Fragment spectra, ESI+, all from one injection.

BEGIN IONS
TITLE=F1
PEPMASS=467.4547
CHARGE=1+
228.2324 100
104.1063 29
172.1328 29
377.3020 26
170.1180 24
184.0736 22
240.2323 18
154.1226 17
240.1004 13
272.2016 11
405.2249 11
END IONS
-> Assigned ions: 228.2324 C14H30NO+, 104.1063 C5H14NO+. Best ion formula, uncertain: C29H59N2O2+. (p = 0.71). RT 17.8 min.
Possible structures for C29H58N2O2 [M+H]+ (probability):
- 17% N-[(tetradecanoylamino)methyl]tetradecanamide, CCCCCCCCCCCCCC(=O)NCNC(=O)CCCCCCCCCCCCC
- 83% none of these

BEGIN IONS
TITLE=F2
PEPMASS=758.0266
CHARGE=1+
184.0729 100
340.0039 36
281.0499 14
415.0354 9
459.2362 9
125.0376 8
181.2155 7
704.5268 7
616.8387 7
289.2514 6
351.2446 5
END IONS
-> Reads as siloxane background ion. A better scan would help confirm this. (p = 0.93). RT 18.1 min.

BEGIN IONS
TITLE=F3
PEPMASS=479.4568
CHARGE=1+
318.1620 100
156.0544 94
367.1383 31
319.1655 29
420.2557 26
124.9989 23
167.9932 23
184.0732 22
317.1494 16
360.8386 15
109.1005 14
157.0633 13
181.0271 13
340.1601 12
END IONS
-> By mass alone: 109.1005 C8H13+. RT 18.4 min.

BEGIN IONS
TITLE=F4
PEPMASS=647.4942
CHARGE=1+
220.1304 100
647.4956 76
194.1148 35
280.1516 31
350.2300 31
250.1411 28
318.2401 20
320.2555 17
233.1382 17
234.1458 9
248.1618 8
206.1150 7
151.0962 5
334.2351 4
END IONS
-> Main product ions: 280.1516 C13H23NNaO4+, 220.1304 C11H19NNaO2+, 194.1148 C9H17NNaO2+. Likely formula C36H68N2O6 ([M+Na]+, ion C36H68N2NaO6+). (p = 0.77). RT 18.4 min.

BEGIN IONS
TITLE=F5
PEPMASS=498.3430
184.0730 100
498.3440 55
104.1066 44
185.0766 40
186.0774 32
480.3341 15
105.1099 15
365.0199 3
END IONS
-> Precursor loses H2O to 480.3341. By mass alone: 104.1066 C5H14NO+. Commonly read as 104.1066 (choline), though other structures fit. RT 18.7 min.

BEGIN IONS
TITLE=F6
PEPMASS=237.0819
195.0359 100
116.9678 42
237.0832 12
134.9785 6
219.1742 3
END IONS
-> Probably not a sample metabolite as such: calcium adduct ion, CaC8H21O3S+. (p = 0.93). RT 18.8 min.

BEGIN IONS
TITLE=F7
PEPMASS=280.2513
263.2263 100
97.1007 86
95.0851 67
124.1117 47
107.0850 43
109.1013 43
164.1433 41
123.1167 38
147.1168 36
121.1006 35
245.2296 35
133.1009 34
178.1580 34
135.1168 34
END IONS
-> Precursor loses NH3 to 263.2263. RT 19.0 min.

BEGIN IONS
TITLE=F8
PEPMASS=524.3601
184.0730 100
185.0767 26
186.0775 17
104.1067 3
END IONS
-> Best ion formula, uncertain: C26H53NO7P+. The selected precursor is its M+2 isotope peak. (p = 0.84). RT 19.1 min.

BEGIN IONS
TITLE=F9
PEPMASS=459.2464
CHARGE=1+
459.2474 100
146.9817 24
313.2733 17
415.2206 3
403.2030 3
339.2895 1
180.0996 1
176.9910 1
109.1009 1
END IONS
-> Fragment formulas: 415.2206 C19H37NaO6P+, 313.2733 C19H37O3+, 146.9817 C2H5NaO4P+. Tentatively C=COP(=O)(O)OCC(O)COC(=O)CCCCCCCCCCCCCCC or a related isomer (C21H41O7P, [M+Na]+). Class: Glycerophospholipids. (p = 0.51). RT 19.2 min.
Possible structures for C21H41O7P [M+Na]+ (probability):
- 25% C=COP(=O)(O)OCC(O)COC(=O)CCCCCCCCCCCCCCC
- 10% CCCCCCCCCCCCCCCC(=O)OCC(O)COP1(=O)OCCO1 (in silico)
- 65% none of these

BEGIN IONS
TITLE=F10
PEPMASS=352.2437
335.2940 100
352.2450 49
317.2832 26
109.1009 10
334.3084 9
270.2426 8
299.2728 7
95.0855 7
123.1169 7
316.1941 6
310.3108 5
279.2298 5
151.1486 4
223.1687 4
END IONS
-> By mass alone: 123.1169 C9H15+, 109.1009 C8H13+, 95.0855 C7H11+. RT 19.2 min.

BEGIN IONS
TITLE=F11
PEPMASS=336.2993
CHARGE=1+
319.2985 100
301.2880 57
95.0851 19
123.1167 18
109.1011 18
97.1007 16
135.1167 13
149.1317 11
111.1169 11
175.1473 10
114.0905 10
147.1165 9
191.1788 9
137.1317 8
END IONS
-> Likely formula C20H37N3O ([M+H]+, ion C20H38N3O+). A better scan would help confirm this. (p = 0.75). RT 19.4 min.

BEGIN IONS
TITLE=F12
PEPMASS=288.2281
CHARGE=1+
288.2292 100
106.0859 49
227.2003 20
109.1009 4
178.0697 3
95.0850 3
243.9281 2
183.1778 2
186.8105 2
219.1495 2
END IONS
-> Best ion formula, uncertain: C17H31NNaO+. This ion alone may not settle the call. RT 19.5 min.

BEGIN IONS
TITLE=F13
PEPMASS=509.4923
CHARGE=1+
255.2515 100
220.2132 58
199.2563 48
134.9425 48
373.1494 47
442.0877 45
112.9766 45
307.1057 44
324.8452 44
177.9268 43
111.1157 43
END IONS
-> Best ion formula, uncertain: C32H63N2O2+. The selected precursor is its M+2 isotope peak. RT 19.6 min.

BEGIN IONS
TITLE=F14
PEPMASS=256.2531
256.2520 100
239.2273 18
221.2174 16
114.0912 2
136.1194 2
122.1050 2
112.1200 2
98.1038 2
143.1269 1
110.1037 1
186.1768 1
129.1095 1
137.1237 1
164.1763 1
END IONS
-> Precursor loses NH3 to 239.2273, H2O + NH3 to 221.2174. RT 19.6 min.

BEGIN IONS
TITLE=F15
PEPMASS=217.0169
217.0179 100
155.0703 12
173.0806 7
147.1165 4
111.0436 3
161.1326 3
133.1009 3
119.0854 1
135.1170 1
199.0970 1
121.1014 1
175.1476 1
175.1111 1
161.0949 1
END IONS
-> Unknown. RT 19.9 min.

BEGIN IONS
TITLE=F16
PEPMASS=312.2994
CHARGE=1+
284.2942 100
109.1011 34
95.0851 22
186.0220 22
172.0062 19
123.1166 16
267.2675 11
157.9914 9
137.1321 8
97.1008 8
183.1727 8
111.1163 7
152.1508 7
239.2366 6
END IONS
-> Ranked ion formulas (unconfirmed): C18H38N3O+ 0.21. By mass alone: 123.1166 C9H15+, 109.1011 C8H13+, 95.0851 C7H11+. RT 19.9 min.

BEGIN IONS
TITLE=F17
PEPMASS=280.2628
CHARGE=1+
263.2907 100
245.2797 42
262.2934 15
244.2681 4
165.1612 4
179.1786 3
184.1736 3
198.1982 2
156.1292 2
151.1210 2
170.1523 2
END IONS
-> The ion is C18H34NO+. A better scan would help confirm this. Much of the strong signal is not assigned to this ion. RT 20.0 min.

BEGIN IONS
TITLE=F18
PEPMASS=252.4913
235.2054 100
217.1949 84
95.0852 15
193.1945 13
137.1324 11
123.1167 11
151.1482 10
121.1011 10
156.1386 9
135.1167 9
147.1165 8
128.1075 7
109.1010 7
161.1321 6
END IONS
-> Unassigned. RT 20.1 min.

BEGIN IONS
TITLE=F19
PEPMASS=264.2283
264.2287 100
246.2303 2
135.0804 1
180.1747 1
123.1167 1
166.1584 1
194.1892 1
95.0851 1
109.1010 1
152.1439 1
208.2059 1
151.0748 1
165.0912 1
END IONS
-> Best ion formula, uncertain: C15H31NNaO+. This ion alone may not settle the call. (p = 0.51). RT 20.1 min.

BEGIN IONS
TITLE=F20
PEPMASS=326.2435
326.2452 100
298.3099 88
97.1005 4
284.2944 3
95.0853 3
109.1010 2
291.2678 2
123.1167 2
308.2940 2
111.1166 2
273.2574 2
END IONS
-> Best ion formula, uncertain: C20H33NNaO+. This ion alone may not settle the call. RT 20.2 min.

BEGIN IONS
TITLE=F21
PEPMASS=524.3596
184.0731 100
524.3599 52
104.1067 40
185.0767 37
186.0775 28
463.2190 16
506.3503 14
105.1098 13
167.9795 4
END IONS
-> Best ion formula, uncertain: C26H53NO7P+. The selected precursor is its M+2 isotope peak. (p = 0.79). RT 20.2 min.

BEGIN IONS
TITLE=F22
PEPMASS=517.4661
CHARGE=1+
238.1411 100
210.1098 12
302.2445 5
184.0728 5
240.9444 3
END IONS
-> Best ion formula, uncertain: C31H62N2NaO2+. This ion alone may not settle the call. Much of the strong signal is not assigned to this ion. RT 20.2 min.

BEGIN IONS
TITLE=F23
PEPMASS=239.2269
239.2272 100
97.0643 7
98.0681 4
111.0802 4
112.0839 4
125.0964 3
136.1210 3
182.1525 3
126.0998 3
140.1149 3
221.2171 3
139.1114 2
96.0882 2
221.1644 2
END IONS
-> Precursor loses H2O to 221.2171. RT 20.3 min.

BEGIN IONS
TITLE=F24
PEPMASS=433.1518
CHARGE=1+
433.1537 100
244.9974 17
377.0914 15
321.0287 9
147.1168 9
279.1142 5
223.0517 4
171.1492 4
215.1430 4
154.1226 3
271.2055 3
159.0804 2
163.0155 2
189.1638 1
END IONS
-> Precursor loses C4H8 to 377.0914. By mass alone: 171.1492 C9H19N2O+, 154.1226 C9H16NO+, 147.1168 C11H15+. RT 20.5 min.

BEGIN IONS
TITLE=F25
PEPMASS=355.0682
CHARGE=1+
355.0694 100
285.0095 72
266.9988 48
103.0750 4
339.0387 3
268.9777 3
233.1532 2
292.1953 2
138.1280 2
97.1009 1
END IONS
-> Reads as siloxane background ion. (p = 0.95). RT 20.5 min.

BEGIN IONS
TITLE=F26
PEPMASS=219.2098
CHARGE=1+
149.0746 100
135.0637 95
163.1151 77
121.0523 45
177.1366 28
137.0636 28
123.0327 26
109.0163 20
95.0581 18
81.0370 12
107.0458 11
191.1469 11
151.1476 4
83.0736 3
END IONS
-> The ion is C16H27+. A better scan would help confirm this. Much of the strong signal is not assigned to this ion. RT 20.6 min.

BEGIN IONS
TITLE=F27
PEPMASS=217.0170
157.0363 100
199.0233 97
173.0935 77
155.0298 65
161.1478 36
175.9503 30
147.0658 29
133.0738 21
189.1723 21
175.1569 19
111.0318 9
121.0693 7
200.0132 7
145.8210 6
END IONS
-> Unassigned. RT 21.0 min.

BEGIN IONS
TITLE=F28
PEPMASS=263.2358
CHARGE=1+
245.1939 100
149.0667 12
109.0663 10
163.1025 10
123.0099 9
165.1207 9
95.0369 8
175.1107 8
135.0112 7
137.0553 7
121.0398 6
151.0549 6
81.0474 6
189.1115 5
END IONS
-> The ion is C18H31O+. A better scan would help confirm this. Much of the strong signal is not assigned to this ion. RT 21.1 min.

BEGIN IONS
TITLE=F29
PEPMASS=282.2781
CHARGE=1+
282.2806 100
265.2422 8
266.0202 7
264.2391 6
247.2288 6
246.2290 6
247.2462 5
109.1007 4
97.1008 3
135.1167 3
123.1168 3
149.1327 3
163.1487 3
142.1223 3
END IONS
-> Main product ions: 135.1167 C10H15+, 123.1168 C9H15+, 109.1007 C8H13+, 97.1008 C7H13+. Likely formula C18H35NO ([M+H]+, ion C18H36NO+). RT 21.1 min.

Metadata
Source: Homo sapiens
Acquired on: LTQ Orbitrap Velos
Material: Calu-3 2B4 cells
Time: 3 hours
Treatment: MERS-CoV delta4b mutant infection
Method: lipidomics, positive mode
Title: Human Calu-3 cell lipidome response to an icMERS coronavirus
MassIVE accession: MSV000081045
